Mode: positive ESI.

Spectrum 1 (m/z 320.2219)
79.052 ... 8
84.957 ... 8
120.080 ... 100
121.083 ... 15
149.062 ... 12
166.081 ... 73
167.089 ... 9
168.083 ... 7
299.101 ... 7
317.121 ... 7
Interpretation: Composition C19H30NO3+; not identified further. This scan alone may not settle the call. Some main peaks are unassigned, so the spectrum may be mixed. Retention 271 s.

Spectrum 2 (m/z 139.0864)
108.067 ... 9
108.869 ... 6
109.078 ... 31
109.132 ... 13
109.147 ... 11
121.076 ... 100 "C7H9N2+ (H2O lost)"
139.086 ... 88 "C7H11N2O+ precursor"
Interpretation: C7H11N2O+; most likely C7H10N2O as [M+H]+. No structure assigned. This scan alone may not settle the call. Retention 272 s.

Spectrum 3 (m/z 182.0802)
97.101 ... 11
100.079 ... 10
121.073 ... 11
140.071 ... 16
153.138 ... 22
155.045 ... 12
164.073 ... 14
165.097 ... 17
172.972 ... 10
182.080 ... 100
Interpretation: Composition C9H12NO3+; not identified further. This scan alone may not settle the call. Retention 272 s.

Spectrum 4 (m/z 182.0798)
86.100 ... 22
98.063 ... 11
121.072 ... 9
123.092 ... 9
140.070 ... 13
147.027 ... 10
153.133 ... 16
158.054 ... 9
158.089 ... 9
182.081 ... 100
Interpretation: Tentative composition C9H12NO3+. This scan alone may not settle the call. Retention 272 s.

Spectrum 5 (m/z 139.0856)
94.064 ... 3 "C6H8N+ (CH3NO lost)"
97.057 ... 9
109.077 ... 10 "C6H9N2+ (CH2O lost)"
118.047 ... 3
121.075 ... 73 "C7H9N2+ (H2O lost)"
122.087 ... 7
139.087 ... 100 "C7H11N2O+ precursor"
Interpretation: C7H11N2O+; most likely C7H10N2O as [M+H]+. No structure assigned. Retention 273 s.
Possible structures for C7H10N2O [M+H]+ (probability): 2-(3-methylpyrazin-2-yl)ethanol, Cc1nccnc1CCO 23% | 2-(6-methylpyrazin-2-yl)ethanol, Cc1cncc(CCO)n1 21% | 2-(5-methylpyrazin-2-yl)ethanol, Cc1cnc(CCO)cn1 5% | 3-(2-methyl-1H-imidazol-5-yl)prop-2-en-1-ol, Cc1ncc(C=CCO)[nH]1 3% | not listed 48%

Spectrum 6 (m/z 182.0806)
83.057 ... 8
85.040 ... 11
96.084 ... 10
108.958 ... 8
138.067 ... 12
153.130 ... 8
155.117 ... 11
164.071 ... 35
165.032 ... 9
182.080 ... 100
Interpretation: Tentative composition C9H12NO3+. Retention 273 s.

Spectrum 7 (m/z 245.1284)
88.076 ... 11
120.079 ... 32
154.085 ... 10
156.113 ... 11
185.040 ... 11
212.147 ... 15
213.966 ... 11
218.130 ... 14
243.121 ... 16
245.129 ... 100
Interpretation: Composition C14H17N2O2+; not identified further. This scan alone may not settle the call. Retention 276 s.

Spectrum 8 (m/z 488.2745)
84.084 ... 10
154.941 ... 9
187.984 ... 7
210.969 ... 14
325.274 ... 25 "C20H37O3+ (C2H7NNaO4P lost)"
427.225 ... 18
445.234 ... 100 "C20H39NaO7P+ (C2H5N lost)"
446.234 ... 26
461.197 ... 17
488.276 ... 65 "C22H44NNaO7P+ precursor"
Interpretation: Likely the lipid LPE 17:1 (C22H44NO7P, [M+Na]+). Retention 278 s.

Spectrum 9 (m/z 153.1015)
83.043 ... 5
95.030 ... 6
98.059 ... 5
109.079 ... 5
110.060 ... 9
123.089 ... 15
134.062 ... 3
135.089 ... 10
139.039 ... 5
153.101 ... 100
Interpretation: C8H13N2O+; most likely C8H12N2O as [M+H]+. No structure assigned. Retention 280 s.

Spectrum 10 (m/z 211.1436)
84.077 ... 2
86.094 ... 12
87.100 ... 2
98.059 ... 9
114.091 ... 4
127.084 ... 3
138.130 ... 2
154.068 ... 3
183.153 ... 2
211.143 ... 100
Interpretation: Composition C11H19N2O2+; not identified further. Retention 280 s.

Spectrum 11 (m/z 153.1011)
87.008 ... 7
110.053 ... 4
118.009 ... 6
123.092 ... 21 "C7H11N2+ (CH2O lost)"
125.102 ... 6
135.091 ... 22 "C8H11N2+ (H2O lost)"
136.102 ... 7
153.100 ... 100 "C8H13N2O+ precursor"
Interpretation: C8H13N2O+; most likely C8H12N2O as [M+H]+. No structure assigned. This scan alone may not settle the call. Retention 280 s.

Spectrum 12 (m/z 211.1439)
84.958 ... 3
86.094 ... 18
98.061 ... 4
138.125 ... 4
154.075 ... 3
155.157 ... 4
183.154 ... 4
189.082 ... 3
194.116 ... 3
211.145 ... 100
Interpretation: Tentative composition C11H19N2O2+. Retention 282 s.

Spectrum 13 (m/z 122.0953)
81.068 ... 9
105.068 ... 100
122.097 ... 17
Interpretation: Composition C8H12N+; not identified further. This scan alone may not settle the call. Retention 283 s.

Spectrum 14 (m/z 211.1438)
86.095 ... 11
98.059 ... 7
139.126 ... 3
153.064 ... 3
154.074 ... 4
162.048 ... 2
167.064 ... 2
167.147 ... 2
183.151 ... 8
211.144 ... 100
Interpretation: Composition C11H19N2O2+; not identified further. Retention 286 s.

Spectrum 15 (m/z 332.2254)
81.069 ... 16 "C6H9+"
91.050 ... 18
104.050 ... 62 "C7H6N+"
120.080 ... 24 "C8H10N+"
150.058 ... 100 "C5H12NO2S+ (C12H22O lost)"
152.054 ... 13 "C8H10NS+ (C9H24O3 lost)"
153.052 ... 13 "C8H9O3+ (C9H25NS lost)"
206.034 ... 16
284.224 ... 29
299.985 ... 17
Interpretation: Likely Met-C12:0, CCCCCCCCCCCC(=O)NC(CCSC)C(=O)O or a close isomer (C17H33NO3S, [M+H]+). Likely class: Carboxylic acids and derivatives. Retention 291 s.
Possible structures for C17H33NO3S [M+H]+ (probability): Met-C12:0, CCCCCCCCCCCC(=O)NC(CCSC)C(=O)O 43% | not listed 57%

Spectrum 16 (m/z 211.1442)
86.095 ... 19 "C5H12N+ (C6H7NO2 lost)"
98.059 ... 5 "C5H8NO+ (C6H11NO lost)"
99.064 ... 2
131.012 ... 3
138.126 ... 8 "C9H16N+ (C2H3NO2 lost)"
154.074 ... 14
165.140 ... 3
183.150 ... 9 "C10H19N2O+ (CO lost)"
189.087 ... 3
211.144 ... 100 "C11H19N2O2+ precursor"
Interpretation: Tentatively Cyclo(proline-leucine), CC(C)CC1NC(=O)C2CCCN2C1=O or a related isomer (C11H18N2O2, [M+H]+). Likely class: Carboxylic acids and derivatives. Retention 291 s.
Possible structures for C11H18N2O2 [M+H]+ (probability): Cyclo(proline-leucine), CC(C)CC1NC(=O)C2CCCN2C1=O 57% | not listed 43%

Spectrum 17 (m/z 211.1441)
86.095 ... 12 "C5H12N+ (C6H7NO2 lost)"
87.098 ... 2
98.058 ... 13 "C5H8NO+ (C6H11NO lost)"
101.075 ... 2
114.092 ... 3 "C6H12NO+ (C5H7NO lost)"
138.128 ... 3 "C9H16N+ (C2H3NO2 lost)"
154.074 ... 5
183.152 ... 7
189.094 ... 3
211.144 ... 100
Interpretation: Tentatively Cyclo(proline-leucine), CC(C)CC1NC(=O)C2CCCN2C1=O or a related isomer (C11H18N2O2, [M+H]+). Likely class: Carboxylic acids and derivatives. Retention 292 s.
Possible structures for C11H18N2O2 [M+H]+ (probability): Cyclo(proline-leucine), CC(C)CC1NC(=O)C2CCCN2C1=O 57% | CCCCC1NC(=O)C2CCCN2C1=O 6% | not listed 37%

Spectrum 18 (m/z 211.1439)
86.095 ... 11 "C5H12N+ (C6H7NO2 lost)"
87.100 ... 4
98.059 ... 8 "C5H8NO+ (C6H11NO lost)"
114.092 ... 5 "C6H12NO+ (C5H7NO lost)"
138.127 ... 6 "C9H16N+ (C2H3NO2 lost)"
154.073 ... 5
167.155 ... 3
179.069 ... 2
183.151 ... 4
211.144 ... 100 "C11H19N2O2+ precursor"
Interpretation: Tentatively Cyclo(proline-leucine), CC(C)CC1NC(=O)C2CCCN2C1=O or a related isomer (C11H18N2O2, [M+H]+). Retention 293 s.
Possible structures for C11H18N2O2 [M+H]+ (probability): Cyclo(proline-leucine), CC(C)CC1NC(=O)C2CCCN2C1=O 43% | CCCCC1NC(=O)C2CCCN2C1=O 6% | not listed 51%

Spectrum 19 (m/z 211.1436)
84.078 ... 2
86.096 ... 12 "C5H12N+ (C6H7NO2 lost)"
98.059 ... 2 "C5H8NO+ (C6H11NO lost)"
138.129 ... 2 "C9H16N+ (C2H3NO2 lost)"
141.106 ... 1
183.150 ... 7 "C10H19N2O+ (CO lost)"
189.080 ... 2
196.102 ... 1
197.126 ... 2 "C10H17N2O2+ (CH2 lost)"
211.143 ... 100 "C11H19N2O2+ precursor"
Interpretation: Tentative composition C11H19N2O2+. Likely class: Carboxylic acids and derivatives. Retention 296 s.

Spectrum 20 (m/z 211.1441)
86.096 ... 12 "C5H12N+ (C6H7NO2 lost)"
98.058 ... 7 "C5H8NO+ (C6H11NO lost)"
112.025 ... 2
114.084 ... 3
125.008 ... 5
138.126 ... 3 "C9H16N+ (C2H3NO2 lost)"
154.071 ... 4
155.154 ... 3 "C9H19N2+ (C2O2 lost)"
183.149 ... 6 "C10H19N2O+ (CO lost)"
211.144 ... 100 "C11H19N2O2+ precursor"
Interpretation: Tentatively Cyclo(proline-leucine), CC(C)CC1NC(=O)C2CCCN2C1=O or a related isomer (C11H18N2O2, [M+H]+). Retention 299 s.
Possible structures for C11H18N2O2 [M+H]+ (probability): Cyclo(proline-leucine), CC(C)CC1NC(=O)C2CCCN2C1=O 43% | CCCCC1NC(=O)C2CCCN2C1=O 6% | not listed 51%

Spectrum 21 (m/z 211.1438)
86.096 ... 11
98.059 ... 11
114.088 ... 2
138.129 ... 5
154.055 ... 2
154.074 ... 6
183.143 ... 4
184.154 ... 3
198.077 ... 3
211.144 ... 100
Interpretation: Tentatively Cyclo(proline-leucine), CC(C)CC1NC(=O)C2CCCN2C1=O or a related isomer (C11H18N2O2, [M+H]+). Retention 301 s.

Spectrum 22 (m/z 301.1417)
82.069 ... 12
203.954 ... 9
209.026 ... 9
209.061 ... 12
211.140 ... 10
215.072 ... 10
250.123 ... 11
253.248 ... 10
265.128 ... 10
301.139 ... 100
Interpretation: Tentative composition C16H22NaO4+. This scan alone may not settle the call. Retention 302 s.

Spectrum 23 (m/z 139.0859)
98.096 ... 5
109.078 ... 7
115.968 ... 10
121.077 ... 27 "C7H9N2+ (H2O lost)"
139.086 ... 100 "C7H11N2O+ precursor"
Interpretation: Tentative composition C7H11N2O+. Retention 305 s.
Possible structures for C7H10N2O [M+H]+ (probability): [2-(methylamino)-3-pyridinyl]methanol, CNc1ncccc1CO 22% | [2-(1H-imidazol-2-yl)cyclopropyl]methanol, OCC1CC1c1ncc[nH]1 7% | 3-(2-methyl-1H-imidazol-5-yl)prop-2-en-1-ol, Cc1ncc(C=CCO)[nH]1 3% | not listed 68%

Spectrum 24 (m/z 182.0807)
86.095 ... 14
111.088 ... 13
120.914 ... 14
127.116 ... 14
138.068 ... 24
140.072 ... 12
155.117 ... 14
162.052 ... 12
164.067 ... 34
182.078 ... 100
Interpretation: Tentative composition C9H12NO3+. Retention 306 s.

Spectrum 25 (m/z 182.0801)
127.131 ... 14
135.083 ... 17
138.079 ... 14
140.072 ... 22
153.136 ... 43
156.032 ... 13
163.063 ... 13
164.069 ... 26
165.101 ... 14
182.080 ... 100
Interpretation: Tentative composition C9H12NO3+. This scan alone may not settle the call. Retention 309 s.

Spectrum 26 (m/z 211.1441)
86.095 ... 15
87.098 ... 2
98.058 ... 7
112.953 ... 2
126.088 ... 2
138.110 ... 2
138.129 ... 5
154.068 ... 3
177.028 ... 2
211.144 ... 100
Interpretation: C11H19N2O2+; most likely C11H18N2O2 as [M+H]+. No structure assigned. Retention 315 s.

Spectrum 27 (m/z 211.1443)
86.096 ... 17 "C5H12N+ (C6H7NO2 lost)"
98.060 ... 9 "C5H8NO+ (C6H11NO lost)"
114.092 ... 3 "C6H12NO+ (C5H7NO lost)"
131.002 ... 2
154.071 ... 4
166.134 ... 2
183.158 ... 6
184.092 ... 3
197.126 ... 2 "C10H17N2O2+ (CH2 lost)"
211.144 ... 100 "C11H19N2O2+ precursor"
Interpretation: C11H19N2O2+; most likely C11H18N2O2 as [M+H]+. No structure assigned. Retention 318 s.
Possible structures for C11H18N2O2 [M+H]+ (probability): CCCCC1NC(=O)C2CCCN2C1=O 6% | Cyclo(proline-leucine), CC(C)CC1NC(=O)C2CCCN2C1=O 5% | not listed 89%

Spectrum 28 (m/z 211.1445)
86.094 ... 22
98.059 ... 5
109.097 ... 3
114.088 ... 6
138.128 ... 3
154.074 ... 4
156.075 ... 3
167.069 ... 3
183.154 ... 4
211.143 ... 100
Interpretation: Tentative composition C11H19N2O2+. Retention 320 s.

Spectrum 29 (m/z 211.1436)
86.095 ... 8 "C5H12N+ (C6H7NO2 lost)"
98.059 ... 10 "C5H8NO+ (C6H11NO lost)"
114.087 ... 4
137.072 ... 2 "C7H9N2O+ (C4H10O lost)"
154.073 ... 16
155.153 ... 5 "C9H19N2+ (C2O2 lost)"
178.113 ... 2
183.150 ... 6 "C10H19N2O+ (CO lost)"
189.084 ... 5
211.145 ... 100 "C11H19N2O2+ precursor"
Interpretation: Tentatively Cyclo(proline-leucine), CC(C)CC1NC(=O)C2CCCN2C1=O or a related isomer (C11H18N2O2, [M+H]+). Likely class: Carboxylic acids and derivatives. Retention 322 s.
Possible structures for C11H18N2O2 [M+H]+ (probability): Cyclo(proline-leucine), CC(C)CC1NC(=O)C2CCCN2C1=O 43% | CCCCC1NC(=O)C2CCCN2C1=O 4% | not listed 53%

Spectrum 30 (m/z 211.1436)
86.095 ... 11 "C5H12N+ (C6H7NO2 lost)"
98.058 ... 11 "C5H8NO+ (C6H11NO lost)"
138.128 ... 6 "C9H16N+ (C2H3NO2 lost)"
149.084 ... 2
154.074 ... 4
165.100 ... 3 "C9H13N2O+ (C2H6O lost)"
183.147 ... 6 "C10H19N2O+ (CO lost)"
183.171 ... 2
196.078 ... 3
211.145 ... 100 "C11H19N2O2+ precursor"
Interpretation: C11H19N2O2+; most likely C11H18N2O2 as [M+H]+. No structure assigned. Retention 324 s.
Possible structures for C11H18N2O2 [M+H]+ (probability): Cyclo(proline-leucine), CC(C)CC1NC(=O)C2CCCN2C1=O 34% | CCCCC1NC(=O)C2CCCN2C1=O 4% | not listed 62%

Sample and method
Species: Escherichia coli
Acquired on: maXis 4G
Preparation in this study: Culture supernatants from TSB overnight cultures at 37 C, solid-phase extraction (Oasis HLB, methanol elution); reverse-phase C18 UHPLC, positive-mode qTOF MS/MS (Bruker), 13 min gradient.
Material: culture supernatant
Medium: tryptic soy broth
Extract: solid-phase extraction, methanol eluate
Project: AMG Bloom Attack
Keywords: bacteria, cultures, bloom
